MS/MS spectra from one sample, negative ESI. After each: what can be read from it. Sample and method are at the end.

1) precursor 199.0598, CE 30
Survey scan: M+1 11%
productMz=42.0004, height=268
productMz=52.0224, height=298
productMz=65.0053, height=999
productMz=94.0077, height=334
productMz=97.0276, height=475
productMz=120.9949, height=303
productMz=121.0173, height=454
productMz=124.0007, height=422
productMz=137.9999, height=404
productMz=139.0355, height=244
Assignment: Tentative composition C9H11O5-. This scan alone may not settle the call. Much of the strong signal is not assigned to this ion. tR 44 s.

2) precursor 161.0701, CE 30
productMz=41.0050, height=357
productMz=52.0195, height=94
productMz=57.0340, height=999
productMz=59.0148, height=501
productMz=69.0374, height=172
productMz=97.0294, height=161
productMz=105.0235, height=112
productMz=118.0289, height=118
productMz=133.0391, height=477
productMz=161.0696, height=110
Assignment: Ion C9H9N2O-, likely [M-H]- of C9H10N2O; structure open. This scan alone may not settle the call. Confidence 0.86. tR 45 s.
Fragment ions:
  m/z 41.0050 C2HO-
  m/z 52.0195 C3H2N-
  m/z 57.0340 C3H5O-
  m/z 118.0289 C7H4NO-
  m/z 133.0391 C7H5N2O-

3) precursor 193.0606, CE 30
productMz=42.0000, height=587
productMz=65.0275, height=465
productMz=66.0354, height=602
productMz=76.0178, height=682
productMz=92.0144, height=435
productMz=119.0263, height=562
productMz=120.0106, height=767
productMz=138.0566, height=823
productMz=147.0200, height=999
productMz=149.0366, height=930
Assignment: Tentative composition C9H9N2O3-. Confidence 0.89. The spectrum may be mixed. tR 45 s.
Fragment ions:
  m/z 42.0000 CNO-
  m/z 66.0354 C4H4N-
  m/z 138.0566 C7H8NO2-
  m/z 149.0366 C7H5N2O2-

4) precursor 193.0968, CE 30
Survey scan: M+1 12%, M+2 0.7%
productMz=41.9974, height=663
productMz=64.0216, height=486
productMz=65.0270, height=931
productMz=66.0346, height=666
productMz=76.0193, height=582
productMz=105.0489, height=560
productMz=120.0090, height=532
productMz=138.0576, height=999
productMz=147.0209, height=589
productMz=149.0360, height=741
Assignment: Formula candidates: C10H13N2O2- (score 0.61, explains 63%). If right, neutral C10H14N2O2, [M-H]-. Assuming C10H13N2O2-: peaks explained: 149.0360 C7H5N2O2-, 138.0576 C7H8NO2-, 66.0346 C4H4N-, 41.9974 CNO-. tR 46 s.

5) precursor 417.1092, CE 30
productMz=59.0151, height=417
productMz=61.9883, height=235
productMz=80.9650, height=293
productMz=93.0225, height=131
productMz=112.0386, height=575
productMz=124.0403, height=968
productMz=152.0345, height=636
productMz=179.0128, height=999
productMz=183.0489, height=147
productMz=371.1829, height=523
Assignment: Low-mass fragments fit 59.0151 C2H3O2-. Formula candidates: C15H21N4O8S- (score 0.09, explains 89%). tR 47 s.

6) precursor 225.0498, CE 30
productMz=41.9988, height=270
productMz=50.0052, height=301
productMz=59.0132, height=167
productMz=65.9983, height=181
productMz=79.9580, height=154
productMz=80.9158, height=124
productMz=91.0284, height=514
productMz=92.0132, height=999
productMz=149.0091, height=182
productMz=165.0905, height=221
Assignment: Low-mass fragments fit 59.0132 C2H3O2-. Formula candidates: C9H9N2O5- (score 0.40, explains 63%). tR 47 s.

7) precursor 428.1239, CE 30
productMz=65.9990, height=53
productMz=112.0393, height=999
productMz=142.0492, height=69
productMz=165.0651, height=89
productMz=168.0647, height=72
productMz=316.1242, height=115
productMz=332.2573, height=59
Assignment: Formula candidates: C24H18N3O5- (score 0.10, explains 77%). The spectrum may be mixed. tR 48 s.

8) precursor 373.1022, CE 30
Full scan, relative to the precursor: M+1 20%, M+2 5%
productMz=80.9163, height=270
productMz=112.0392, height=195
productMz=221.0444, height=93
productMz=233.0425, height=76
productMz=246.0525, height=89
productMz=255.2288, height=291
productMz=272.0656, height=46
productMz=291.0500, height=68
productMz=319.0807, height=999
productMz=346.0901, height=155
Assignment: Precursor loses HCN to 346.0901. Formula candidates: C18H17N2O7- (score 0.22, explains 79%). tR 51 s.

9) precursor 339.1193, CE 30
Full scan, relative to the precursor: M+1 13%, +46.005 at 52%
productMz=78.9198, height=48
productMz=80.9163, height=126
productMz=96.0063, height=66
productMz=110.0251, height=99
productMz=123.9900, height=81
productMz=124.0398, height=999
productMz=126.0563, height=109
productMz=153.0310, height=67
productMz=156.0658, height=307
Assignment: Tentative composition C15H19N2O7-. Confidence 0.51. tR 54 s.
Fragment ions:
  m/z 110.0251 C5H4NO2-
  m/z 123.9900 CH2NO6-
  m/z 124.0398 C6H6NO2-
  m/z 126.0563 C6H8NO2-
  m/z 153.0310 C6H5N2O3-
  m/z 156.0658 C7H10NO3-

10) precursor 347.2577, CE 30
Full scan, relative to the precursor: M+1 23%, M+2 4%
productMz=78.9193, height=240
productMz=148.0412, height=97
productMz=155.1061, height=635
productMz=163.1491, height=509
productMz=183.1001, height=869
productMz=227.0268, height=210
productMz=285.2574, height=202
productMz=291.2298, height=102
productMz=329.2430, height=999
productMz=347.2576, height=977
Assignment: Tentative composition C22H35O3-. This scan alone may not settle the call. tR 55 s.

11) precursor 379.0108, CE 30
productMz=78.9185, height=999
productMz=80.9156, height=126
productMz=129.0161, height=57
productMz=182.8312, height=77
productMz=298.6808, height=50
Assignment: Formula candidates: C16H13BrFN2O3- (score 0.13, explains 64%). The spectrum may be mixed. tR 56 s.

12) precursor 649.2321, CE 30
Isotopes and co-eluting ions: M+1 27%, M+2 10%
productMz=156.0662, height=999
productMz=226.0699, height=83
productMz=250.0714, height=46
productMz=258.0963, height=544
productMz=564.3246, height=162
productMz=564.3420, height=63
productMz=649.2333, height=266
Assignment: Unknown. tR 57 s.

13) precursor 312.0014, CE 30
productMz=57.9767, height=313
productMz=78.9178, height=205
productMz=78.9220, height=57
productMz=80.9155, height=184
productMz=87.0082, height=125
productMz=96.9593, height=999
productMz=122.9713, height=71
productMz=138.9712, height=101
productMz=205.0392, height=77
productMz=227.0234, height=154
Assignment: Reads as inorganic or metal-containing ion. Confidence 0.80. tR 59 s.

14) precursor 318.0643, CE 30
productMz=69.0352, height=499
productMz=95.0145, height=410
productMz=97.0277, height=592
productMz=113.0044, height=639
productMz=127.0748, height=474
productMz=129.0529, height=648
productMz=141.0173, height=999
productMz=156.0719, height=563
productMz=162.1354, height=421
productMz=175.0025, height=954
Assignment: Formula candidates: C15H13ClN3O3- (score 0.09, explains 82%). The spectrum may be mixed. tR 61 s.

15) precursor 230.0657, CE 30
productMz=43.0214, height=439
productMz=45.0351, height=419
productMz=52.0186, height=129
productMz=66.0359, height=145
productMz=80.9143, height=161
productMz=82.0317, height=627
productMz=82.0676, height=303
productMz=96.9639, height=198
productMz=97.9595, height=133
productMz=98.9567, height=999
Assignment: Low-mass fragments fit 82.0676 C5H8N-, 66.0359 C4H4N-, 52.0186 C3H2N-, 45.0351 C2H5O-. The spectrum may be mixed. tR 63 s.

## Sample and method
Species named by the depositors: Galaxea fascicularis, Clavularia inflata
MS platform: ABI Sciex 6600 TripleTOF
Study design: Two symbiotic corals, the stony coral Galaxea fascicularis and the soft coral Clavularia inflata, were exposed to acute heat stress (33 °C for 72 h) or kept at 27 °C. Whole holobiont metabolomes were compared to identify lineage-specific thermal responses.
Time: 72 h
Treatment: control (27 °C)
Material: whole coral holobiont
Method: HILIC, negative mode
Sample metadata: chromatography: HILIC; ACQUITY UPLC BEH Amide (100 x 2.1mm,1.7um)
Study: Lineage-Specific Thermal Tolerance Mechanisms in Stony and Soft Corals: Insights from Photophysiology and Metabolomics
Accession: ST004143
